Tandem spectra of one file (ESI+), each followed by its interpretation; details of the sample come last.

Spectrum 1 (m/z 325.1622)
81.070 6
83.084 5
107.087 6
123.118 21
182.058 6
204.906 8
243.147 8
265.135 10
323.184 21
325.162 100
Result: Best ion formula, uncertain: C15H26NaO6+. This scan alone may not settle the call. Elutes at 5.1 min.

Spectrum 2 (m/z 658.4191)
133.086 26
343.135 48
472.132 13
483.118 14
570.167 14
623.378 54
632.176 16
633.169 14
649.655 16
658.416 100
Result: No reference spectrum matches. No confident formula. Precursor loses H2O + NH3 to 623.378. Fragments with one fitting formula: 133.086 C6H13O3+. Elutes at 5.2 min.

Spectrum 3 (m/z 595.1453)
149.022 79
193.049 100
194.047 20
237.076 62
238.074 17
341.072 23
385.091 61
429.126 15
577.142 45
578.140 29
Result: [M+H]+ of C30H26O13; best candidate, uncertain: O=C(O)c1ccc(C(=O)OCCOC(=O)c2ccc(C(=O)OCCOC(=O)c3ccc(C(=O)OCCO)cc3)cc2)cc1. Elutes at 5.2 min.
Chance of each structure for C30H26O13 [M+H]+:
O=C(O)c1ccc(C(=O)OCCOC(=O)c2ccc(C(=O)OCCOC(=O)c3ccc(C(=O)OCCO)cc3)cc2)cc1: 56%
something else: 44%

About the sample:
Organism: Homo sapiens
Instrument: maXis impact HD
Study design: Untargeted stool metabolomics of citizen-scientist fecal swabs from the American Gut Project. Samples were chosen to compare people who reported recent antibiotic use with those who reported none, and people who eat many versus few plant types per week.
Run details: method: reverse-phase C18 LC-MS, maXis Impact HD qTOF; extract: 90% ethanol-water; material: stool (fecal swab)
Dataset: American Gut Phase 1 - Metabolomics
